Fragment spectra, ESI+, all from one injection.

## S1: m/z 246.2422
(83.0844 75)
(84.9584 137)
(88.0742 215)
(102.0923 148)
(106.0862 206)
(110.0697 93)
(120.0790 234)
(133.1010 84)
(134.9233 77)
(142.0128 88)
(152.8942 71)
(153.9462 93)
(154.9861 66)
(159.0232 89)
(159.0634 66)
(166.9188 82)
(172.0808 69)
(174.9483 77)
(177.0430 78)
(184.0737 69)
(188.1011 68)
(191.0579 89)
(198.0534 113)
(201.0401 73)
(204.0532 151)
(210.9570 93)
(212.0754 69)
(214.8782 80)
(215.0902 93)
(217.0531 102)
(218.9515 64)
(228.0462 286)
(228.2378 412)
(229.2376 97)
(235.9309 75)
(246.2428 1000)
Tentative composition C14H32NO2+. Retention 218 s.

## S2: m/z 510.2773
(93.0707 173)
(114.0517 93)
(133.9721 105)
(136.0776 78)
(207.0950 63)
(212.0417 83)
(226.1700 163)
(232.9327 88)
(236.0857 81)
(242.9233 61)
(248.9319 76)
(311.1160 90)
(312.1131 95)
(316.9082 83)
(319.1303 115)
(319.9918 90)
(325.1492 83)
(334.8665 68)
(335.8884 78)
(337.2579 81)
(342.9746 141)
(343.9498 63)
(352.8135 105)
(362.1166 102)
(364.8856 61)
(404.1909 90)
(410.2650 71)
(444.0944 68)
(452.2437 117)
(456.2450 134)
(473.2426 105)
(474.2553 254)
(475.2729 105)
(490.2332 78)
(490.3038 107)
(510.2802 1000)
Precursor loses 2 H2O to 474.2553, 3 H2O to 456.2450. Small ions: 93.0707 C7H9+. Retention 256 s.

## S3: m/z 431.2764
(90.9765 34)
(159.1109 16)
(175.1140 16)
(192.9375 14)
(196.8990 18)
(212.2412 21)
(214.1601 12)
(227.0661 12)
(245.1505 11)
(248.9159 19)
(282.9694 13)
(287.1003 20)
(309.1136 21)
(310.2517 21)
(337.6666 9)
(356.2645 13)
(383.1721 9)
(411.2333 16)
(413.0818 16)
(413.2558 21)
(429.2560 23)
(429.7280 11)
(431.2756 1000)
The ion is C24H40NaO5+. A better scan would help confirm this. Retention 289 s.

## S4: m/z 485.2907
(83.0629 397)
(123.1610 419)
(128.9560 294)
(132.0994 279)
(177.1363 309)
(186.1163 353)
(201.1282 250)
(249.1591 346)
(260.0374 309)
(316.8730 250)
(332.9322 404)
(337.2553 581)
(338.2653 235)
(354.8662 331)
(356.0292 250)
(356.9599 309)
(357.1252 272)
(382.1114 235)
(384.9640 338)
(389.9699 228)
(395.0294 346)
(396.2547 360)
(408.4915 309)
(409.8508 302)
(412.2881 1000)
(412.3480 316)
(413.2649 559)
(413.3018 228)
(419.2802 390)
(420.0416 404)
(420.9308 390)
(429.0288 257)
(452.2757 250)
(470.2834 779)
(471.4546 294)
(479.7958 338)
Tentative composition C27H42NaO6+. A better scan would help confirm this. Some main peaks are unassigned, so the spectrum may be mixed. Retention 256 s.

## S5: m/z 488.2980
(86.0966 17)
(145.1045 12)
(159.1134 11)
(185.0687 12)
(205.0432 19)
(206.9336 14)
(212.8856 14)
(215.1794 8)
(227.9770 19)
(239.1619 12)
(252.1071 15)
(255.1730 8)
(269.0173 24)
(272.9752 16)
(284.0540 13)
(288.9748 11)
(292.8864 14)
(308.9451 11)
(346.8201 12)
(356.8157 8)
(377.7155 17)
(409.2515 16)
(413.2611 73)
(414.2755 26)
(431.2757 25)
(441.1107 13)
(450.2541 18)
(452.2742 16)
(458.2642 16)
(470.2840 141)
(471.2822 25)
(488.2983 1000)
The ion is C26H43NNaO6+. Retention 254 s.

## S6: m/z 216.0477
(84.9587 14)
(92.9008 13)
(102.9718 13)
(120.0780 12)
(128.0621 56) (C10H8+•)
(129.0647 17)
(134.0693 19)
(143.0474 12)
(144.9608 13)
(146.0152 14)
(155.0623 27)
(155.9490 12)
(158.0685 28)
(158.9269 28)
(161.0450 49)
(168.9740 21)
(171.0274 33)
(172.0305 29)
(173.0316 34)
(176.9377 37)
(185.0776 18)
(187.1168 14)
(188.0506 42)
(189.0326 32)
(190.0506 16)
(191.0325 18)
(194.9074 18)
(198.0377 131) (C12H8NS+)
(199.0234 14)
(199.9915 17)
(201.0247 385) (C11H7NOS+•)
(202.0277 58)
(203.0229 14)
(204.0163 23)
(216.0474 1000) (precursor)
Ion C12H10NOS+, likely [M+H]+ of C12H9NOS; structure open. A better scan would help confirm this. (p = 0.77). Retention 260 s.

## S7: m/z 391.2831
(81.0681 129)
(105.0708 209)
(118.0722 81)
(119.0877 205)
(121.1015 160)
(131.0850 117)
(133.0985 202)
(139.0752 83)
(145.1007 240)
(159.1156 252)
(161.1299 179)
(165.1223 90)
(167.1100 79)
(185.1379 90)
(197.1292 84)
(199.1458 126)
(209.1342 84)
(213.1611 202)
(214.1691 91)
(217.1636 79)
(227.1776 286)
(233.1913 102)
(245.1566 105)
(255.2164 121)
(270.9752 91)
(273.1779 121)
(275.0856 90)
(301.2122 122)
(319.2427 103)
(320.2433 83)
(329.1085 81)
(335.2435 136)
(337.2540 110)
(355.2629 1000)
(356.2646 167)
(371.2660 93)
Ion C24H39O4+, likely [M+H]+ of C24H38O4; structure open. Retention 289 s.

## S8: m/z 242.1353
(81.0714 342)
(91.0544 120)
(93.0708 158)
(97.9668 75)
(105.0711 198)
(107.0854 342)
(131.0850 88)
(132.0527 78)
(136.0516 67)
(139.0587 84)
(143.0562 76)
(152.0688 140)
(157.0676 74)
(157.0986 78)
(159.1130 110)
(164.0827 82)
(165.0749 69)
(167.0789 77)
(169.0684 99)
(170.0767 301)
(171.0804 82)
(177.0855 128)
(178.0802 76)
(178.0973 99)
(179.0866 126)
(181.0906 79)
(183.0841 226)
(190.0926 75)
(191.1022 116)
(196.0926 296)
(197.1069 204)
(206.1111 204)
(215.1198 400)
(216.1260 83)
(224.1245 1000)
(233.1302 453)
Precursor loses H2O to 224.1245, C2H6O to 196.0926. Retention 296 s.

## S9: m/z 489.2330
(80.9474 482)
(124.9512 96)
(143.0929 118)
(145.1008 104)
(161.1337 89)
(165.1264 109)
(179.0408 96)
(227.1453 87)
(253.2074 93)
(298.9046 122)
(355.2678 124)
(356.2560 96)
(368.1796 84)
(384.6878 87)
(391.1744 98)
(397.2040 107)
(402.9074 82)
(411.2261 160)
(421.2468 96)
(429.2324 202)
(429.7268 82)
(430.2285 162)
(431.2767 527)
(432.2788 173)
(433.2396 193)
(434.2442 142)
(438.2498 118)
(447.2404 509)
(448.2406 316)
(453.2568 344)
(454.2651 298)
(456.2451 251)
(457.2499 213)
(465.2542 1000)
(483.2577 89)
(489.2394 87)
Precursor loses HCl to 453.2568, C12H20O10 to 165.1264. Small ions: 145.1008 C11H13+. Retention 298 s.

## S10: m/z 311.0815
(92.0488 208) (C6H6N+)
(93.0552 48) (C3H9O3+)
(99.0543 52) (C4H7N2O+)
(108.0444 480) (C6H6NO+)
(121.0930 78)
(127.0546 52) (C10H7+)
(130.0675 45) (C6H12NS+)
(146.0574 46)
(150.0892 45)
(155.0722 48)
(156.0130 419)
(156.0771 1000) (C6H10N3O2+)
(157.0156 105)
(157.0788 177)
(158.0036 80)
(158.0455 51) (C6H8NO4+)
(166.0698 71)
(173.0556 46) (C6H9N2O4+)
(174.0573 45)
(199.0258 60)
(204.9297 61)
(211.1745 53)
(218.0426 43)
(224.0940 48)
(230.0313 45)
(232.0986 56)
(242.1044 49)
(244.9221 57)
(245.1032 156) (C12H13N4O2+)
(251.0576 44)
(266.0283 46)
(266.9822 48)
(268.9639 44)
(283.1416 56)
(295.1049 384)
(311.0794 333) (precursor)
[M+H]+ of C12H14N4O4S; best candidate, uncertain: Sulfadimethoxine, COc1cc(NS(=O)(=O)c2ccc(N)cc2)nc(OC)n1. Likely class: Benzene and substituted derivatives. (p = 0.56). Retention 201 s.
Possible structures for C12H14N4O4S [M+H]+ (probability): Sulfadimethoxine, COc1cc(NS(=O)(=O)c2ccc(N)cc2)nc(OC)n1: 56%; Sulfadoxine, COc1ncnc(NS(=O)(=O)c2ccc(N)cc2)c1OC: 9%; sulphamoprine, COc1cc(OC)nc(NS(=O)(=O)c2ccc(N)cc2)n1: 5%; something else: 30%

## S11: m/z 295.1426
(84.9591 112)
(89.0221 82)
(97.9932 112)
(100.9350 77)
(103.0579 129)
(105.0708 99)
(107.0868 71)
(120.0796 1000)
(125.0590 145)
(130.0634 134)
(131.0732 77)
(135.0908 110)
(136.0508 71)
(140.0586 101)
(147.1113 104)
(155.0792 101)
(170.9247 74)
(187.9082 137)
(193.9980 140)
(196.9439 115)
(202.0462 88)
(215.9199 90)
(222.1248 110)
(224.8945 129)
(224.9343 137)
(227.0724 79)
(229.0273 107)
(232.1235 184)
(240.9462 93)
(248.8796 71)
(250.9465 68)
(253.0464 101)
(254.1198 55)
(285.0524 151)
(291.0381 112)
Tentative composition C18H19N2O2+. A better scan would help confirm this. Some main peaks are unassigned, so the spectrum may be mixed. Retention 208 s.

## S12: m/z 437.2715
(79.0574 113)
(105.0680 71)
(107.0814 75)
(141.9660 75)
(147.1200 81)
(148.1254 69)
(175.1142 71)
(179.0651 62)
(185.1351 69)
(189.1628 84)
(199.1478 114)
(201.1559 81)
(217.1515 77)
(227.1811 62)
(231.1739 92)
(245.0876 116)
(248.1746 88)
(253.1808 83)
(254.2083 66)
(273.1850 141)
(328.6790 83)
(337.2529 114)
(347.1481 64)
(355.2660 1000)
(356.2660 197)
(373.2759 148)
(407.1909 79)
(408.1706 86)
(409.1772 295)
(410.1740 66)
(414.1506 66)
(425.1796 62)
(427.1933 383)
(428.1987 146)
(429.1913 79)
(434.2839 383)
Tentative composition C25H41O4S+. A better scan would help confirm this. Some main peaks are unassigned, so the spectrum may be mixed. Retention 295 s.

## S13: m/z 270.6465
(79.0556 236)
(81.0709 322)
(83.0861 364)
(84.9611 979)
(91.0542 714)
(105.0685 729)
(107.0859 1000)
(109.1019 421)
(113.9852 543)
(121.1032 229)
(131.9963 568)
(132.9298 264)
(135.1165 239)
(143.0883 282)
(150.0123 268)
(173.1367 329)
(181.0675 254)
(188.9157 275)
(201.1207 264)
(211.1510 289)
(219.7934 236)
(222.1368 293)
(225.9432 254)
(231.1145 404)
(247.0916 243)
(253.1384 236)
No annotation. Retention 257 s.

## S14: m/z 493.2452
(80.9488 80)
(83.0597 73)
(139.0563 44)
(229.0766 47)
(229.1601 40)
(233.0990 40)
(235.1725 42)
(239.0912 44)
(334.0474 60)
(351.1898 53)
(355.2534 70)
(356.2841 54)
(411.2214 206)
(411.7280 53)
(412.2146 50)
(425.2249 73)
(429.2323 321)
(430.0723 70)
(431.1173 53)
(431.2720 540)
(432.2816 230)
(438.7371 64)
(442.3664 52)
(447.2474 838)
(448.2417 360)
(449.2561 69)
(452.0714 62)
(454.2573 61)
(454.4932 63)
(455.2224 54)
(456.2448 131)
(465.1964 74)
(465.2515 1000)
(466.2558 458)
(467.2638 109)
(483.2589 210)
Tentative composition C27H33N4O5+. A better scan would help confirm this. Retention 297 s.

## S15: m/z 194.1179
(91.0537 50) (C7H7+)
(98.9856 55)
(103.9596 46)
(105.0690 46) (C8H9+)
(107.0488 419) (C7H7O+)
(108.0530 55)
(110.9740 57)
(122.0205 61)
(125.9377 49)
(132.9324 73)
(135.0432 1000) (C8H7O2+)
(135.9518 38)
(136.0459 67)
(151.1079 41)
(162.9233 44)
(168.9260 49)
(177.0908 55) (C11H13O2+)
(188.9185 40)
(194.1183 147) (precursor)
The ion is C11H16NO2+. A better scan would help confirm this. (p = 0.98). Retention 282 s.
Possible structures for C11H16NO2 [M]+ (probability): (4-carboxyphenyl)methyl-trimethylazanium, C[N+](C)(C)Cc1ccc(C(=O)O)cc1: 24%; something else: 76%

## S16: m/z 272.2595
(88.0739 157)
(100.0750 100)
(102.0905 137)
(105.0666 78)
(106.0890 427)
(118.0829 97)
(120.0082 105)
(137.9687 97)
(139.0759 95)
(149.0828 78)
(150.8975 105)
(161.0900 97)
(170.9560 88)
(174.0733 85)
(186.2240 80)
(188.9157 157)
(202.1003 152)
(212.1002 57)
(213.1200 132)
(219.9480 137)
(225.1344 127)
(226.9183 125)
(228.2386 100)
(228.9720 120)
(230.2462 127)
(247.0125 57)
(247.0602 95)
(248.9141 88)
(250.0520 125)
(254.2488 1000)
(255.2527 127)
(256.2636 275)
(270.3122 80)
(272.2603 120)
The ion is C16H34NO2+. Some main peaks are unassigned, so the spectrum may be mixed. Retention 271 s.

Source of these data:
Acquired on: maXis
Study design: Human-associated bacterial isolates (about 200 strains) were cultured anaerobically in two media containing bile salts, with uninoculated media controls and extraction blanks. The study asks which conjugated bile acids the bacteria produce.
Run details: medium: fecal culture medium with bile salts; method: polar C18 reverse phase, positive ESI, maXis Q-ToF; run type: medium control; time: 72 h anaerobic incubation; strain: Bacteroides sp. 9_1_42FAA; extract: methanol
Study: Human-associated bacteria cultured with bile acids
